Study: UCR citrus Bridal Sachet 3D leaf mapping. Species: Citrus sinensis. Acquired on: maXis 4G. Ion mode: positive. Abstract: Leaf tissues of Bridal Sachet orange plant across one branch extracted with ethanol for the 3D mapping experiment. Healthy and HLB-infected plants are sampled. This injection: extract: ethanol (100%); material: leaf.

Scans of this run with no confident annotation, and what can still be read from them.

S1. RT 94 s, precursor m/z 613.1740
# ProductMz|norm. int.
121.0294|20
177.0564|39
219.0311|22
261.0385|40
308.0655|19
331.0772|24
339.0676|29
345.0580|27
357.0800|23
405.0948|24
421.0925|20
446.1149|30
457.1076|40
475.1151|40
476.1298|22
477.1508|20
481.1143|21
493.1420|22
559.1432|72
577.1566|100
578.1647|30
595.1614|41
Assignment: Ion C27H33O16+, likely [M+H]+ of C27H32O16; structure open. A better scan would help confirm this.
Structure candidates for C27H32O16 [M+H]+, most likely first: 9% O=C1CC(O)(c2ccc(O)cc2)Oc2c1c(O)c(C1OC(CO)C(O)C(O)C1O)c(O)c2C1OC(CO)C(O)C(O)C1O; 9% O=C(CC(=O)c1c(O)c(C2OC(CO)C(O)C(O)C2O)c(O)c(C2OC(CO)C(O)C(O)C2O)c1O)c1ccc(O)cc1; 7% Hydroxysafflor Yellow A, O=C1C(=C(O)C=Cc2ccc(O)cc2)C(O)=C(C2OC(CO)C(O)C(O)C2O)C(=O)C1(O)C1OC(CO)C(O)C(O)C1O; 5% O=C1CC(c2ccc(O)c(O)c2)Oc2c1c(O)c(C1OC(CO)C(O)C(O)C1O)c(O)c2C1OC(CO)C(O)C(O)C1O (in silico); 70% something else
Annotated peaks: 121.0294 C7H5O2+; 261.0385 C13H9O6+; 339.0676 C15H15O9+; 345.0580 C17H13O8+; 357.0800 C15H17O10+; 421.0925 C16H21O13+ loss of C11H12O3; 559.1432 C27H27O13+ loss of 3 H2O; 577.1566 C27H29O14+ loss of 2 H2O; 595.1614 C27H31O15+ loss of H2O

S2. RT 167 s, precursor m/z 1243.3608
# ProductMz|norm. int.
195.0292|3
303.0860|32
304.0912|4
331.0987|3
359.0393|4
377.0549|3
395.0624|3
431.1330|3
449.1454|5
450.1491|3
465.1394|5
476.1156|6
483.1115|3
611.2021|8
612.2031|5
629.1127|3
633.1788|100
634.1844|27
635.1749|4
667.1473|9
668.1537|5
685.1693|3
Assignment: Ion formula C56H68NaO30+; adduct and structure open. Much of the strong signal is not assigned to this ion.

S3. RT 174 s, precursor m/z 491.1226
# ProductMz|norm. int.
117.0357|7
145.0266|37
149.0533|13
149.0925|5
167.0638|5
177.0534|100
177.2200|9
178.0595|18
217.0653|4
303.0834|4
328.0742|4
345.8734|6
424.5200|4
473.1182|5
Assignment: Tentative composition C23H23O12+. A better scan would help confirm this.
Annotated peaks: 145.0266 C9H5O2+; 177.0534 C10H9O3+

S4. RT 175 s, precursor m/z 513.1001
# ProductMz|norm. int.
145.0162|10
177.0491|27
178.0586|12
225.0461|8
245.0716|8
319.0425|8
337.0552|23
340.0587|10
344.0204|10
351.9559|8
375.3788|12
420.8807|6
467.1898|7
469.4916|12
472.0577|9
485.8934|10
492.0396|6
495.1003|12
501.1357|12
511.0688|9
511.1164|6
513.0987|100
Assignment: Tentative composition C23H22NaO12+.
